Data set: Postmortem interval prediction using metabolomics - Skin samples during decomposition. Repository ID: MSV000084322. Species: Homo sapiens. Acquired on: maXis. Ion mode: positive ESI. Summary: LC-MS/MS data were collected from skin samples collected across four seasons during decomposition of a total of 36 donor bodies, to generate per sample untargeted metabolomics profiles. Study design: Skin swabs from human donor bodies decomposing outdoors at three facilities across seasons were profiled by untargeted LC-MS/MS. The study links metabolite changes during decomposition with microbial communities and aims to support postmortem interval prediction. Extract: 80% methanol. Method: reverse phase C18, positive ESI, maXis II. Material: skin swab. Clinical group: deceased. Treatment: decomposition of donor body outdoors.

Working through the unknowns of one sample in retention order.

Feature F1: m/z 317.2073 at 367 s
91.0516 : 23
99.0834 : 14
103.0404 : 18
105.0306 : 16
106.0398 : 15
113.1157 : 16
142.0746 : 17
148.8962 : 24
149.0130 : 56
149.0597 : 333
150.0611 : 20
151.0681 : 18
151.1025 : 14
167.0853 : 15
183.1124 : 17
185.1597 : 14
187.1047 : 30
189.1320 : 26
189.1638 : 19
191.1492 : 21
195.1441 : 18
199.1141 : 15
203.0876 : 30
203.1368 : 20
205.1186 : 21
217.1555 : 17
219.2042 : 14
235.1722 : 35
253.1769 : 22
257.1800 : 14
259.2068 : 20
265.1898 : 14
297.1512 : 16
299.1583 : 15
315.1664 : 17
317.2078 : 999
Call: Best ion formula, uncertain: C20H29O3+. This scan alone may not settle the call.
Peak assignments: 103.0404: C4H7O3+; 149.0597: C9H9O2+; 167.0853: C13H11+; 189.1638: C14H21+; 259.2068: C18H27O+ (C2H2O2 lost); 317.2078: C20H29O3+ (precursor)

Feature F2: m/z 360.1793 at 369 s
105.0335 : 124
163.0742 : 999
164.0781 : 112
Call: [M+NH4]+ of C20H22O5; best candidate, uncertain: Di(propylene glycol) dibenzoate, CC(COCC(C)OC(=O)c1ccccc1)OC(=O)c1ccccc1. Class: Benzene and substituted derivatives.
Structure candidates for C20H22O5 [M+NH4]+, most likely first: Di(propylene glycol) dibenzoate, CC(COCC(C)OC(=O)c1ccccc1)OC(=O)c1ccccc1 0.63; 2-(2-benzoyloxypropoxy)propyl benzoate, CC(COC(=O)c1ccccc1)OCC(C)OC(=O)c1ccccc1 0.14; 2-(1-benzoyloxypropan-2-yloxy)propyl benzoate, CC(COC(=O)c1ccccc1)OC(C)COC(=O)c1ccccc1 0.06; 3-(3-benzoyloxypropoxy)propyl benzoate, O=C(OCCCOCCCOC(=O)c1ccccc1)c1ccccc1 0.04; other 0.13
Peak assignments: 105.0335: C7H5O+; 163.0742: C10H11O2+

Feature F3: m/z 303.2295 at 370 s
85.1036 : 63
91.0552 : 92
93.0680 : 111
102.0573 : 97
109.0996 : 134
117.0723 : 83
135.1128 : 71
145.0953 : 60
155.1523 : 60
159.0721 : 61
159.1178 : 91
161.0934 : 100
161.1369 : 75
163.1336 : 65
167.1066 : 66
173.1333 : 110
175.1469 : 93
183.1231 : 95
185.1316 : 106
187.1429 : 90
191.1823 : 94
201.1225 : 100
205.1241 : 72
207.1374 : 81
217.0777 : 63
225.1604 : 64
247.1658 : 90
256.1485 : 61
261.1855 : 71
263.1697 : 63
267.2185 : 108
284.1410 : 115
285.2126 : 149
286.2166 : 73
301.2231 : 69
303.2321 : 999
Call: The ion is C18H32NaO2+. This ion alone may not settle the call.

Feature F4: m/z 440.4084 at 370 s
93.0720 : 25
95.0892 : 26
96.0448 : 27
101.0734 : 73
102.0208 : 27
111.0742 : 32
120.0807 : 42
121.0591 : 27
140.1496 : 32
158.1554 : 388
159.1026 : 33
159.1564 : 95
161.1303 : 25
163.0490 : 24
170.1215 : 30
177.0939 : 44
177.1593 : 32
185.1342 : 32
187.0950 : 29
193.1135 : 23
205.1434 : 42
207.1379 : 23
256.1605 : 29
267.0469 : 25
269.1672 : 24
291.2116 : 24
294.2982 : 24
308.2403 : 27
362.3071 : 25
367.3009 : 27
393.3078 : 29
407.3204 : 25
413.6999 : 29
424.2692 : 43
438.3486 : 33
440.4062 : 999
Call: Best ion formula, uncertain: C27H54NO3+.
Peak assignments: 96.0448: C5H6NO+; 120.0807: C8H10N+; 158.1554: C9H20NO+; 159.1026: C8H15O3+; 185.1342: C14H17+; 207.1379: C13H19O2+; 440.4062: C27H54NO3+ (precursor)

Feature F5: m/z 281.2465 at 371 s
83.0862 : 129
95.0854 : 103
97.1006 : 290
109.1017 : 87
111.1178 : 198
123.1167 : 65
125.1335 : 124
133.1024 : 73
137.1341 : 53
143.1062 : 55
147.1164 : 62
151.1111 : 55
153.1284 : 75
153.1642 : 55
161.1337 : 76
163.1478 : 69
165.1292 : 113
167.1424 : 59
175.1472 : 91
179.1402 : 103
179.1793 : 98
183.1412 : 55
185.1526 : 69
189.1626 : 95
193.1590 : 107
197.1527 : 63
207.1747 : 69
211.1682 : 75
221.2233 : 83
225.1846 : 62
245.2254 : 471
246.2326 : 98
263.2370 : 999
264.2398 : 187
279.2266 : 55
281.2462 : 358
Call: Ion C18H33O2+, likely [M+H]+ of C18H32O2; structure open. Class: Fatty Acyls.
Peak assignments: 83.0862: C6H11+; 95.0854: C7H11+; 97.1006: C7H13+; 109.1017: C8H13+; 111.1178: C8H15+; 123.1167: C9H15+; 125.1335: C9H17+; 133.1024: C10H13+; 137.1341: C10H17+; 143.1062: C8H15O2+; 147.1164: C11H15+; 151.1111: C10H15O+; 153.1284: C10H17O+; 153.1642: C11H21+; 163.1478: C12H19+; 165.1292: C11H17O+; 167.1424: C11H19O+; 179.1793: C13H23+; 185.1526: C11H21O2+ (C7H12 lost); 193.1590: C13H21O+ (C5H12O lost); 197.1527: C12H21O2+ (C6H12 lost); 207.1747: C14H23O+ (C4H10O lost); 211.1682: C13H23O2+ (C5H10 lost); 225.1846: C14H25O2+ (C4H8 lost); 245.2254: C18H29+ (2 H2O lost); 263.2370: C18H31O+ (H2O lost); 281.2462: C18H33O2+ (precursor)

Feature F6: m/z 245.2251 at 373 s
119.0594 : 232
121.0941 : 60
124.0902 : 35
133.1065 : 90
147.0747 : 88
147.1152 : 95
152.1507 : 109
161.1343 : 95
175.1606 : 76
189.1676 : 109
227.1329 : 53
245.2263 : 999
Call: Best ion formula, uncertain: C18H29+. This scan alone may not settle the call.

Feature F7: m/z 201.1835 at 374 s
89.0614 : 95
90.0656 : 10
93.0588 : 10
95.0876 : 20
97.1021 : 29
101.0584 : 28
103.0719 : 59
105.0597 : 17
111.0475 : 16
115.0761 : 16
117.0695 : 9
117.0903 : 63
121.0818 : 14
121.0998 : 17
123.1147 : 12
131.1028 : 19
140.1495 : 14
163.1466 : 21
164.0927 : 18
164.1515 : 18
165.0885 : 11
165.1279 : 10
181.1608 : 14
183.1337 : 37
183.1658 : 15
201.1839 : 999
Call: Best ion formula, uncertain: C12H25O2+.

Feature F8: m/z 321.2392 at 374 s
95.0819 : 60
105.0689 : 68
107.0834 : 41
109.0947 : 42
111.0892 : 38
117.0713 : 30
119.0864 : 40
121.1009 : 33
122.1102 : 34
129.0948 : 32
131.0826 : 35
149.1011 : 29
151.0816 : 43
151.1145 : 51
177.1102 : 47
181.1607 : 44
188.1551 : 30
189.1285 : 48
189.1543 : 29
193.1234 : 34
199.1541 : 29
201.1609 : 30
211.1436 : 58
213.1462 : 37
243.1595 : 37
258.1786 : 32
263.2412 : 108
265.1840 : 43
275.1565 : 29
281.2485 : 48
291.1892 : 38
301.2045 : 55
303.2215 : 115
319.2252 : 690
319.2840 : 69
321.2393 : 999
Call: Best ion formula, uncertain: C20H33O3+. This scan alone may not settle the call.

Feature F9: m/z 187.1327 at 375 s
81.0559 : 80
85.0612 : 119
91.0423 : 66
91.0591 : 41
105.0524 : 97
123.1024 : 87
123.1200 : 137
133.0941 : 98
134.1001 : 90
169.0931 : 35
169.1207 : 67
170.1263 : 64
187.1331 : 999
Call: The ion is C10H19O3+. This scan alone may not settle the call.

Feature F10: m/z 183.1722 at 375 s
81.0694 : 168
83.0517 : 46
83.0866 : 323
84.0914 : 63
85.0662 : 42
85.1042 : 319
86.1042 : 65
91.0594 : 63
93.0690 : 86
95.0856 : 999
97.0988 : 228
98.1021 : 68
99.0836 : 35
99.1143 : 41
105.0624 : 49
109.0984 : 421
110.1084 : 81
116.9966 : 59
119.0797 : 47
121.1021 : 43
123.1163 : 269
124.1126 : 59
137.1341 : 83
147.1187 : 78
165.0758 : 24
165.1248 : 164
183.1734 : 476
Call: Ion C12H23O+, likely [M+H]+ of C12H22O; structure open. This scan alone may not settle the call.
Peak assignments: 81.0694: C6H9+; 83.0866: C6H11+; 85.0662: C5H9O+ (C7H14 lost); 93.0690: C7H9+ (C5H14O lost); 95.0856: C7H11+ (C5H12O lost); 121.1021: C9H13+ (C3H10O lost); 123.1163: C9H15+ (C3H8O lost); 137.1341: C10H17+ (C2H6O lost); 183.1734: C12H23O+ (precursor)

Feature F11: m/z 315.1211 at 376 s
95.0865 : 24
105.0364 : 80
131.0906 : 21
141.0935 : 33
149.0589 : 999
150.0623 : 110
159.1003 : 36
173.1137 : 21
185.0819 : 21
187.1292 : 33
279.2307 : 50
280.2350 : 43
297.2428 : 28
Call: [M+H]+ of C18H18O5, probably Diethylene glycol dibenzoate, O=C(OCCOCCOC(=O)c1ccccc1)c1ccccc1. This scan alone may not settle the call.
Structure candidates for C18H18O5 [M+H]+, most likely first: Diethylene glycol dibenzoate, O=C(OCCOCCOC(=O)c1ccccc1)c1ccccc1 0.87; other 0.13
Peak assignments: 149.0589: C9H9O2+ (*CCOC(=O)c1ccccc1)

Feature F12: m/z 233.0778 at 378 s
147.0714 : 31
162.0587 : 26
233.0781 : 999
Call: Best ion formula, uncertain: C11H14NaO4+. This ion alone may not settle the call.

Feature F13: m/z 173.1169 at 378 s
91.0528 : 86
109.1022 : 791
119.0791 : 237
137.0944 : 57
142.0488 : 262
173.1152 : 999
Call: Ion C9H17O3+, likely [M+H]+ of C9H16O3; structure open.
Structure candidates for C9H16O3 [M+H]+, most likely first: Hexacyclonate, O=C(O)CC1(CO)CCCCC1 0.30; 5-hydroxy-2,2-dimethylcyclohexane-1-carboxylic acid, CC1(C)CCC(O)CC1C(=O)O 0.03; 4-hydroxy-2,2-dimethylcyclohexane-1-carboxylic acid, CC1(C)CC(O)CCC1C(=O)O 0.03; other 0.64
Peak assignments: 91.0528: C7H7+ (C2H10O3 lost); 109.1022: C8H13+ (CH2O2 + H2O lost); 137.0944: C9H13O+ (2 H2O lost)

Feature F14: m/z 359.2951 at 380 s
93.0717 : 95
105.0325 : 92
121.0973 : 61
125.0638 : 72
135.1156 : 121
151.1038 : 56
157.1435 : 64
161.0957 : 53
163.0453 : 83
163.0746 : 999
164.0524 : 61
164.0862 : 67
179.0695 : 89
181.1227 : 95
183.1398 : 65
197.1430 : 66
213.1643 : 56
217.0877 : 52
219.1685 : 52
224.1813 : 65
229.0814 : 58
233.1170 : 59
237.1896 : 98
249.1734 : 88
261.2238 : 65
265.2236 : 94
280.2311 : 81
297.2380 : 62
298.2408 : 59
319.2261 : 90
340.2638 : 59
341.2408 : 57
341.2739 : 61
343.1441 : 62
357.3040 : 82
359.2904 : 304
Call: Best ion formula, uncertain: C24H39O2+. This scan alone may not settle the call.
Peak assignments: 105.0325: C7H5O+; 135.1156: C10H15+; 161.0957: C11H13O+; 163.0746: C10H11O2+; 181.1227: C11H17O2+; 183.1398: C11H19O2+; 213.1643: C16H21+; 261.2238: C18H29O+ (C6H10O lost); 359.2904: C24H39O2+ (precursor)

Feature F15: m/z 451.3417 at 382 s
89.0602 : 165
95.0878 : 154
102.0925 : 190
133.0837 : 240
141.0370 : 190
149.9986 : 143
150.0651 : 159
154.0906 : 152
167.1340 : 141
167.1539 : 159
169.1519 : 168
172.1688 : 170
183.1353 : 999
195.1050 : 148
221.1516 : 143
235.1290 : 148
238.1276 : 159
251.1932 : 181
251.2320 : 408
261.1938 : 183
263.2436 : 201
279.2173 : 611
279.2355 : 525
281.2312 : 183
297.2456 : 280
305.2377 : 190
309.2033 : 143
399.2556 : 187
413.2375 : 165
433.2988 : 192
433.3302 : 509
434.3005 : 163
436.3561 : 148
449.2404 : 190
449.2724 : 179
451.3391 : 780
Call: Best ion formula, uncertain: C27H47O5+. This scan alone may not settle the call. Much of the strong signal is not assigned to this ion.
